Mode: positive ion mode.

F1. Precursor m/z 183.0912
183.0907 999 = C12H11N2+ precursor / 115.0536 609 = C9H7+ (loss of C3H4N2) / 168.0672 186 = C11H8N2+• /
140.0480 120 / 142.0631 90 / 89.0397 81 = C7H5+ (loss of C5H6N2) /
154.0645 79 = C11H8N+ (loss of CH3N) / 167.0634 68 / 181.0755 60 /
128.0581 58 / 141.0570 50 / 127.0548 43 = C10H7+ (loss of C2H4N2) /
114.0473 37 / 77.0388 36 = C6H5+ / 65.0404 31 /
155.0696 25 / 113.0386 25 = C9H5+ (loss of C3H6N2)
Call: Likely Harman, Cc1nccc2c1[nH]c1ccccc12 or a close isomer (C12H10N2, [M+H]+). Estimated probability 0.73. Elutes at 534 s.
Chance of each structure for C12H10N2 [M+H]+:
Harman, Cc1nccc2c1[nH]c1ccccc12, p=0.47
other, p=0.53

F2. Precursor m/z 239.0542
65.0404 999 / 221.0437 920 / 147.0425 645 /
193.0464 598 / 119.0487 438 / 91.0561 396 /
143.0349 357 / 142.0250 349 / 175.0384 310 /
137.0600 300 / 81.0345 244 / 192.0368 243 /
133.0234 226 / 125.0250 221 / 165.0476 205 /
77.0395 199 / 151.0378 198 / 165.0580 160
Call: Likely formula C11H10O6 ([M+H]+, ion C11H11O6+). Elutes at 534 s.

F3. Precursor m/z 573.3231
284.1607 999 = C13H22N3O4+ / 187.1444 926 = C9H19N2O2+ / 383.2308 898 /
173.0908 542 / 401.2389 500 = C18H33N4O6+ / 215.1388 389 = C10H19N2O3+ /
573.3212 323 = C25H45N6O9+ precursor / 302.1743 240 = C18H24NO3+ / 373.2525 106 /
355.2305 103 / 359.1874 102 = C10H27N6O8+ / 363.1764 92 = C15H27N2O8+ /
70.0647 78 = C4H8N+ / 183.1110 72 / 74.0608 59 = C3H8NO+ /
142.1236 54 = C8H16NO+ / 159.1115 42
Call: Tentative composition C25H45N6O9+. Estimated probability 0.73. Elutes at 536 s.

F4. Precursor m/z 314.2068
156.0797 999 = C11H10N+ / 285.1259 321 / 129.0682 310 /
243.1709 310 = C12H23N2O3+ (loss of C3H5NO) / 70.0663 297 = C4H8N+ / 144.0817 287 = C10H10N+ /
168.0785 242 = C9H12O3+• / 167.0724 233 = C12H9N+• / 128.0647 204 /
273.1140 180 / 160.0346 142 = C4H6N3O4+ / 141.1009 128 /
297.1224 123 / 169.0922 117 / 154.0607 107 = C6H8N3O2+ /
143.0730 81 / 84.0431 79 / 197.1283 79 = C10H17N2O2+
Call: Tentative composition C15H28N3O4+. A better scan would help confirm this. Estimated probability 0.67. Elutes at 535 s.

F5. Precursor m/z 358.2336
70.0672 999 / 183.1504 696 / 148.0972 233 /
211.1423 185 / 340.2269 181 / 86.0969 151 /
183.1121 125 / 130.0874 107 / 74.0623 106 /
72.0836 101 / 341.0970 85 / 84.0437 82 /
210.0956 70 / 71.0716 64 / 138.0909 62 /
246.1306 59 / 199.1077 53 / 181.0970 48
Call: Fragments with one fitting formula: 148.0972 C6H14NO3+, 130.0874 C6H12NO2+, 86.0969 C5H12N+. Elutes at 535 s.

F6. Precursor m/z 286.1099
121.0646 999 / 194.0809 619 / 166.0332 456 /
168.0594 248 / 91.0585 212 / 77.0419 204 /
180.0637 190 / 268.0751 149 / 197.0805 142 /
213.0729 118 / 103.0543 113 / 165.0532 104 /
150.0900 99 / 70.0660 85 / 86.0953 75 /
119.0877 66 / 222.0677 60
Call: Fragments with one fitting formula: 103.0543 C8H7+, 86.0953 C5H12N+, 70.0660 C4H8N+. Tentative formulas, best first: C13H20NO4S+ (score 0.43, explains 75%). Elutes at 535 s.

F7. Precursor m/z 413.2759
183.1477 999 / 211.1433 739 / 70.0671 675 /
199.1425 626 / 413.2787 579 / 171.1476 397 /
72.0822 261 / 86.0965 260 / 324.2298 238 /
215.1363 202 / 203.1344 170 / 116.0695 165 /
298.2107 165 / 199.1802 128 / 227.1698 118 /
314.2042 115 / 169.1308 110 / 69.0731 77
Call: Fragments with one fitting formula: 116.0695 C5H10NO2+, 86.0965 C5H12N+. Elutes at 535 s.

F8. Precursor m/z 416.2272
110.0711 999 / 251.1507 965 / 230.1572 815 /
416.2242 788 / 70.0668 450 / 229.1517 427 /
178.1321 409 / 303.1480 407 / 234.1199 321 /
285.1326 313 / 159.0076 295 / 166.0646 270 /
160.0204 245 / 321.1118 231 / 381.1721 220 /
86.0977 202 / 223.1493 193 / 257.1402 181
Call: Fragments with one fitting formula: 86.0977 C5H12N+. Elutes at 536 s.

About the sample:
Source given for the study: vinegar
MS platform: Agilent 5977B,  TripleTOF5600
Material: commercial vinegar
Study: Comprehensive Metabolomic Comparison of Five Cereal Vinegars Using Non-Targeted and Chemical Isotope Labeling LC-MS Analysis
Tags: GC-MS, LC-MS
